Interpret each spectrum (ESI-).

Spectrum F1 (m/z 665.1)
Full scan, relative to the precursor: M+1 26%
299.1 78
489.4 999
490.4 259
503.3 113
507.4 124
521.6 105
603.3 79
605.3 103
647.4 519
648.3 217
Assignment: Tentative composition C29H29O18-. A better scan would help confirm this. Retention 46.8 min. Collision energy 35.

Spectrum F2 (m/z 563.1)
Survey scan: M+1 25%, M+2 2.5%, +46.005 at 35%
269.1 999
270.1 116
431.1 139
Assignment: Ion formula C26H27O14-; adduct and structure open. A better scan would help confirm this. Retention 46.9 min. Collision energy 35.

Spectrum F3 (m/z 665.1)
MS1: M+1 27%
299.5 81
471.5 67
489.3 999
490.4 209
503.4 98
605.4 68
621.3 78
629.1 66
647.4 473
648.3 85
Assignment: Tentative composition C29H29O18-. A better scan would help confirm this. Retention 46.9 min. Collision energy 35.

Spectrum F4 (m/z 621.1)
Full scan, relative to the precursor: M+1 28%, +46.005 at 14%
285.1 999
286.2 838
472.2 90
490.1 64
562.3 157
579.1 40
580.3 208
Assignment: Tentative composition C28H29O16-. A better scan would help confirm this. Retention 46.9 min. Collision energy 35.

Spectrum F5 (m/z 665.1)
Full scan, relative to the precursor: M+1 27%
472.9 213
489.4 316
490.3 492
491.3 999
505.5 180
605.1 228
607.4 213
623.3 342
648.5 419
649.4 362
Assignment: Tentative composition C29H29O18-. A better scan would help confirm this. Retention 46.9 min. Collision energy 35.

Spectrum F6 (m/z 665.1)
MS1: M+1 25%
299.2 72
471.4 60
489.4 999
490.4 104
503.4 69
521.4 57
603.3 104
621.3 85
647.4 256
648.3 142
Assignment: Tentative composition C29H29O18-. A better scan would help confirm this. Retention 46.9 min. Collision energy 35.

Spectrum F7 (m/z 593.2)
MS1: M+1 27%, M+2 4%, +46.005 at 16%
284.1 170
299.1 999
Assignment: Ion formula C27H29O15-; adduct and structure open. A better scan would help confirm this. Retention 46.9 min. Collision energy 35.

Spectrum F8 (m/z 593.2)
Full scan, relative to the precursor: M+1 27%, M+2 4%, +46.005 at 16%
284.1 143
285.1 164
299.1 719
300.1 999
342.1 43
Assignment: Tentative composition C27H29O15-. A better scan would help confirm this. Retention 46.9 min. Collision energy 35.

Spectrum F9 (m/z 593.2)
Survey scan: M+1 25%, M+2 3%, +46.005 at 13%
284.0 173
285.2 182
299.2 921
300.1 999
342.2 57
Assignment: Tentative composition C27H29O15-. A better scan would help confirm this. Retention 47.0 min. Collision energy 35.

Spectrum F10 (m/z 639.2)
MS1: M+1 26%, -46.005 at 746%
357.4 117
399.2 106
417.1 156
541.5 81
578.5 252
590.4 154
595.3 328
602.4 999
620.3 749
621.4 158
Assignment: Tentative composition C28H31O17-. A better scan would help confirm this. Retention 47.0 min. Collision energy 35.

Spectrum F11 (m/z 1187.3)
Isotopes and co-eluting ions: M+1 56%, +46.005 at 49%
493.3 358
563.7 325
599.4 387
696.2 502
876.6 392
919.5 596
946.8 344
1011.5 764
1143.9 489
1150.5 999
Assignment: Ion formula C54H59O30-; adduct and structure open. Another ion of the same compound would help confirm this. Retention 47.0 min. Collision energy 35.

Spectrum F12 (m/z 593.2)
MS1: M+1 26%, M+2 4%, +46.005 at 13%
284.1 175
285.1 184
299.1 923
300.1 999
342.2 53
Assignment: Tentative composition C27H29O15-. A better scan would help confirm this. Retention 47.0 min. Collision energy 35.

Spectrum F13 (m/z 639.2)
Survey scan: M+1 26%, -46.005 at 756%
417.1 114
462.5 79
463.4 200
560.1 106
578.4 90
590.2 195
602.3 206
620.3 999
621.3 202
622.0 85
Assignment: Tentative composition C28H31O17-. A better scan would help confirm this. Retention 47.0 min. Collision energy 35.

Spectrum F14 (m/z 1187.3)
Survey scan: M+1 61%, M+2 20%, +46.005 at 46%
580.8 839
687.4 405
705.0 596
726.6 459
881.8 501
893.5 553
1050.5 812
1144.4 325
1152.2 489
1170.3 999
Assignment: Tentative composition C54H59O30-. Another ion of the same compound would help confirm this. Retention 47.0 min. Collision energy 35.

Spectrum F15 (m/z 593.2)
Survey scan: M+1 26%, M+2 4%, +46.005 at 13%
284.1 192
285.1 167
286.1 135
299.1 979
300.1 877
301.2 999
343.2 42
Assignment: Tentative composition C27H29O15-. A better scan would help confirm this. Retention 47.0 min. Collision energy 35.

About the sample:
Listed for the study as a whole: Petroselinum crispum, blank sample
Instrument: LTQ-FT (Thermo Fisher Scientific)
This injection: organism: Petroselinum crispum; treatment: greenhouse grown, 15N labeled; cultivar: Paramount; tissue: shoot
Title: LC-MS analysis of parsley
Accession: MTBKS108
